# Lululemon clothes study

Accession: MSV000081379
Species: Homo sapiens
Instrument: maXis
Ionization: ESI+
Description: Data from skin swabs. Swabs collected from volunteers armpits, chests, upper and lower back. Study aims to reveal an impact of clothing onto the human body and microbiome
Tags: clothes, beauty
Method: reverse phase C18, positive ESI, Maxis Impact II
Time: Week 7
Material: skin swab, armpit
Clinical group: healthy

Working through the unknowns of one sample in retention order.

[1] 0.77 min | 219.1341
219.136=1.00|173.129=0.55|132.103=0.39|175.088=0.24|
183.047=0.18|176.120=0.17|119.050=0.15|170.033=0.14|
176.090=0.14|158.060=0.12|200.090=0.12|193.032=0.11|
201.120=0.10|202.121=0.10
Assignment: Tentative composition C9H19N2O4+.

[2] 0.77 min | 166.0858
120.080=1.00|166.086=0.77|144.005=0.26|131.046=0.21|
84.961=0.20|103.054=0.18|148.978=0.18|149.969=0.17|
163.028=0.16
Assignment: Ion formula C9H12NO2+; adduct and structure open.

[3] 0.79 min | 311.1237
182.081=1.00 C9H12NO3+|311.125=0.76 C14H19N2O6+ precursor|165.055=0.45 C9H9O3+|113.056=0.19|
136.076=0.18 C8H10NO+|217.076=0.16|123.044=0.16 C7H7O2+|226.087=0.15|
286.975=0.15|141.107=0.14|201.077=0.14 C9H13O5+|227.047=0.14 C12H7N2O3+|
291.894=0.13|248.090=0.12 C13H14NO4+
Assignment: [M+H]+ of C14H18N2O6; probably Glutamyltyrosine, NC(CCC(=O)NC(Cc1ccc(O)cc1)C(=O)O)C(=O)O or a near isomer.
Structure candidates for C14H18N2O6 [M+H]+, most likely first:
Glutamyltyrosine, NC(CCC(=O)NC(Cc1ccc(O)cc1)C(=O)O)C(=O)O, p=0.43
alpha-Glutamyl-Tyrosine, NC(CCC(=O)O)C(=O)NC(Cc1ccc(O)cc1)C(=O)O, p=0.09
NC(CCC(=O)NC(Cc1cccc(O)c1)C(=O)O)C(=O)O (in silico), p=0.04
not listed, p=0.44

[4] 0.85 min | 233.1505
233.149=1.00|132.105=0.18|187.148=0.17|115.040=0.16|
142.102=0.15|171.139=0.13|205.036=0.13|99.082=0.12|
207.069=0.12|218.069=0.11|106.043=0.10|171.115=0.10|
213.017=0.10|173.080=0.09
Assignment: Tentative composition C10H21N2O4+. A better scan would help confirm this.

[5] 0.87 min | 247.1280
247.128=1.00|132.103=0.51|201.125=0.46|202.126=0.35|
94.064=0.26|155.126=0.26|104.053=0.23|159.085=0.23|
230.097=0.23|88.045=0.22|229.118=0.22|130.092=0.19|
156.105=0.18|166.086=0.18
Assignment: Ion formula C10H19N2O5+; adduct and structure open. A better scan would help confirm this.

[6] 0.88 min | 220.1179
220.119=1.00 C9H18NO5+ precursor|202.105=0.22 C9H16NO4+|91.057=0.18|77.036=0.15|
90.056=0.14 C3H8NO2+|122.025=0.13 C6H4NO2+|103.074=0.13 C5H11O2+|124.075=0.13 C7H10NO+|
175.119=0.12|191.023=0.12|184.093=0.11|202.135=0.11|
185.103=0.11|142.087=0.09 C7H12NO2+
Assignment: Ion C9H18NO5+, likely [M+H]+ of C9H17NO5; structure open.
Structure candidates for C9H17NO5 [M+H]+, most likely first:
pantothenic acid, CC(C)(CO)C(O)C(=O)NCCC(=O)O, p=0.44
not listed, p=0.56

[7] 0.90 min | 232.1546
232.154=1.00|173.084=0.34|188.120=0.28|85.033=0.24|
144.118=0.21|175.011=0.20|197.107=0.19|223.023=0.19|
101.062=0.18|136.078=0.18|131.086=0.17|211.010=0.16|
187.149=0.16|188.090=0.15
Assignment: Tentative composition C11H22NO4+. A better scan would help confirm this. Much of the strong signal is not assigned to this ion.

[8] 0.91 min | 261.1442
243.135=1.00 C11H19N2O4+|132.100=0.22 C6H14NO2+|129.072=0.13 C10H9+|197.121=0.13|
102.056=0.12 C4H8NO2+|226.106=0.12 C11H16NO4+|244.138=0.12|198.118=0.12|
242.128=0.11|147.071=0.10|225.121=0.10|171.071=0.10|
199.027=0.09|86.085=0.08
Assignment: Ion formula C11H21N2O5+; adduct and structure open. A better scan would help confirm this.

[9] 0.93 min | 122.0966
122.096=1.00 C8H12N+ precursor|105.069=0.83 C8H9+|106.074=0.04|105.114=0.04|
84.958=0.04|105.049=0.04|79.052=0.04 C6H7+|103.053=0.04|
85.965=0.03|105.013=0.03|107.077=0.03|102.969=0.02|
86.952=0.02
Assignment: Ion formula C8H12N+; adduct and structure open. A better scan would help confirm this.

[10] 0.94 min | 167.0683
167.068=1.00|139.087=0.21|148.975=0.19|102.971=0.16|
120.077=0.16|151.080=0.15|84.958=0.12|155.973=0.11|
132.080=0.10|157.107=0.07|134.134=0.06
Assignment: Tentative composition C7H12NaO3+. This ion alone may not settle the call.

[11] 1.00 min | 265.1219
248.096=1.00 C10H18NO4S+|162.022=0.83 C5H8NO3S+|265.122=0.70 C10H21N2O4S+ precursor|116.017=0.28 C4H6NOS+|
144.011=0.17 C5H6NO2S+|249.097=0.14|164.017=0.08|145.065=0.08 C10H9O+|
163.024=0.07|162.091=0.06 C10H12NO+|250.095=0.05|161.991=0.05|
248.893=0.04|181.034=0.03
Assignment: Tentative composition C10H21N2O4S+.

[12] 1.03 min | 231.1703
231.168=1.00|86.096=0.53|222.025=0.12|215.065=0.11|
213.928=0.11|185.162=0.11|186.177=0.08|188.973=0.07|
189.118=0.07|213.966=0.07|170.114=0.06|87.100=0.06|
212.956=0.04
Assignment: Tentative composition C11H23N2O3+.

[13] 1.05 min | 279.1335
279.134=1.00 C14H19N2O4+ precursor|116.070=0.39 C5H10NO2+|136.076=0.29 C8H10NO+|262.072=0.17|
262.108=0.16 C14H16NO4+|178.072=0.15|262.044=0.12|147.040=0.12 C4H7N2O4+|
116.088=0.11|233.073=0.11|263.064=0.11|119.048=0.10 C8H7O+|
176.069=0.10 C10H10NO2+|208.030=0.10
Assignment: [M+H]+ of C14H18N2O4; a weak lead is tyrosyl-proline, NC(Cc1ccc(O)cc1)C(=O)N1CCCC1C(=O)O or something close to it. Class: Carboxylic acids and derivatives.
Structure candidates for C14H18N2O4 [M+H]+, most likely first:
tyrosyl-proline, NC(Cc1ccc(O)cc1)C(=O)N1CCCC1C(=O)O, p=0.40
not listed, p=0.60

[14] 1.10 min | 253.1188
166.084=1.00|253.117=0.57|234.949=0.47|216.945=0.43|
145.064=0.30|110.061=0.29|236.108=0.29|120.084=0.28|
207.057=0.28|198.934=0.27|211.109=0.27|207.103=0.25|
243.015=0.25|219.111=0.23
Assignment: Neutral losses: C2H2O to 211.109.

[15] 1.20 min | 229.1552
116.070=1.00 C5H10NO2+|229.155=0.45 C11H21N2O3+ precursor|158.095=0.31|86.095=0.28 C5H12N+|
129.072=0.22 C10H9+|213.159=0.21|115.089=0.19|213.133=0.19|
205.025=0.17|206.041=0.16|124.846=0.15|114.966=0.14
Assignment: Ion C11H21N2O3+, likely [M+H]+ of C11H20N2O3; structure open. A better scan would help confirm this.
Structure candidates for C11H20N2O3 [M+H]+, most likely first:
Leucylproline, CC(C)CC(N)C(=O)N1CCCC1C(=O)O, p=0.17
H-Ile-Pro-OH, CCC(C)C(N)C(=O)N1CCCC1C(=O)O, p=0.14
not listed, p=0.69

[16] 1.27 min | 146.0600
146.061=1.00 C9H8NO+ precursor|118.064=0.58 C8H8N+|99.009=0.28
Assignment: Tentative composition C9H8NO+. A better scan would help confirm this.

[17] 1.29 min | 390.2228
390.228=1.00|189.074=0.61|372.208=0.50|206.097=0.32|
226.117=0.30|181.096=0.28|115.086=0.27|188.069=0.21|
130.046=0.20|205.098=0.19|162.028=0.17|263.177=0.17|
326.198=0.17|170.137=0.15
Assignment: By mass alone: 115.086 C5H11N2O+.

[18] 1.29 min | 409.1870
188.072=1.00 C11H10NO2+|205.096=0.68 C11H13N2O2+|227.077=0.34 C8H11N4O4+|206.100=0.22|
189.074=0.16|145.083=0.15|117.094=0.13|262.015=0.13|
241.091=0.12 C9H13N4O4+|335.109=0.12|225.029=0.10|228.059=0.10|
144.053=0.10|207.100=0.10
Assignment: Tentative composition C22H25N4O4+. A better scan would help confirm this.

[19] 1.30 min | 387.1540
188.071=1.00 C11H10NO2+|205.098=0.87 C11H13N2O2+|205.045=0.32 C6H9N2O6+|206.050=0.19|
189.075=0.18|132.082=0.17 C9H10N+|206.102=0.12|146.057=0.11|
159.089=0.10|385.189=0.08|183.095=0.08|205.142=0.08|
244.128=0.07|318.688=0.07
Assignment: Tentative composition C20H23N2O6+. A better scan would help confirm this.

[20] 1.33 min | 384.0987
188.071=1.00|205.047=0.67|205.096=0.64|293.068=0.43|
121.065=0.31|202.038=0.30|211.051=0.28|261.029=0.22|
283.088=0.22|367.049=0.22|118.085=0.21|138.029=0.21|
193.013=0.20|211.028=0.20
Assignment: By mass alone: 118.085 C5H12NO2+.

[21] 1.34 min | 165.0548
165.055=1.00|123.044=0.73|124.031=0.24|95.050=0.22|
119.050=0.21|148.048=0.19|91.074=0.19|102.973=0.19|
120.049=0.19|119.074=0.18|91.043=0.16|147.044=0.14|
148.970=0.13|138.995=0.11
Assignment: Ion formula C9H9O3+; adduct and structure open.

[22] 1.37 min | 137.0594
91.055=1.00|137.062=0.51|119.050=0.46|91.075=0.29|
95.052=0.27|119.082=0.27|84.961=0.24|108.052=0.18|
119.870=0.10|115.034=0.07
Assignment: Neutral losses: H2O to 119.050, CH2O2 to 91.055. Ranked ion formulas (unconfirmed): C8H9O2+, score 0.93. If C8H9O2+: main product ions: 119.050 C8H7O+, 91.055 C7H7+.

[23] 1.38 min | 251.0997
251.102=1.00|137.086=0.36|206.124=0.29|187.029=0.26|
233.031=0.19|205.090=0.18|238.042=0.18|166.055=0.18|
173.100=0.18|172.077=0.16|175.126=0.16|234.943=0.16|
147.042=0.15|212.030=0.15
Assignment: Ion formula C10H16N2NaO4+; adduct and structure open. This ion alone may not settle the call. Much of the strong signal is not assigned to this ion.

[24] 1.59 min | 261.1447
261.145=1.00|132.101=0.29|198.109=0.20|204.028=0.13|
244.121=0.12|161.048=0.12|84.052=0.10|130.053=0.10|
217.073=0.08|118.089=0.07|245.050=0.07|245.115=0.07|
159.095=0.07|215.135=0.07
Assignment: [M+H]+ of C11H20N2O5; a weak lead is gamma-Glutamylleucine, CC(C)CC(NC(=O)CCC(N)C(=O)O)C(=O)O or something close to it.

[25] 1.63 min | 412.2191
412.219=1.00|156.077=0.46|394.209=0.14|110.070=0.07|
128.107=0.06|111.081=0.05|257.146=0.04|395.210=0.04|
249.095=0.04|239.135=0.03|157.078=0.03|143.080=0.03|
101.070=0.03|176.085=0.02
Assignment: Neutral losses: H2O to 394.209. By mass alone: 101.070 C4H9N2O+. Ranked ion formulas (unconfirmed): C18H30N5O6+, score 0.20.

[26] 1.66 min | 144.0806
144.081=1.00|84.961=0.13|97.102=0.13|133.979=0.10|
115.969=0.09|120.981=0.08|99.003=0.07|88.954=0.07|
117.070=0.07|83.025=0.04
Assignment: Tentative composition C10H10N+. This ion alone may not settle the call.

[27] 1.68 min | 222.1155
205.089=1.00 C9H17O3S+|222.115=0.77 C9H20NO3S+ precursor|83.086=0.30 C6H11+|101.097=0.25 C6H13O+|
206.092=0.19|159.086=0.11|105.001=0.06 C3H5O2S+|144.085=0.06 C7H14NS+|
178.939=0.06|204.828=0.06|205.145=0.06|205.182=0.06|
204.113=0.05|182.083=0.05 C6H16NO3S+
Assignment: Tentative composition C9H20NO3S+.

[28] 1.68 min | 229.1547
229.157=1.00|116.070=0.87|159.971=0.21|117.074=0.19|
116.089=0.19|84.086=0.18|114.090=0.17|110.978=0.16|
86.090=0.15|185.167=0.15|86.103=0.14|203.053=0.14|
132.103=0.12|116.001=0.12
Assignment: Tentative composition C11H21N2O3+. A better scan would help confirm this.

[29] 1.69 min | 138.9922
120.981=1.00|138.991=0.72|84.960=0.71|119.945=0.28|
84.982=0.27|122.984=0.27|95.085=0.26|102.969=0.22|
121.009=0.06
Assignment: Probably not a sample metabolite as such: calcium adduct ion, CaCH7O5+. A better scan would help confirm this.
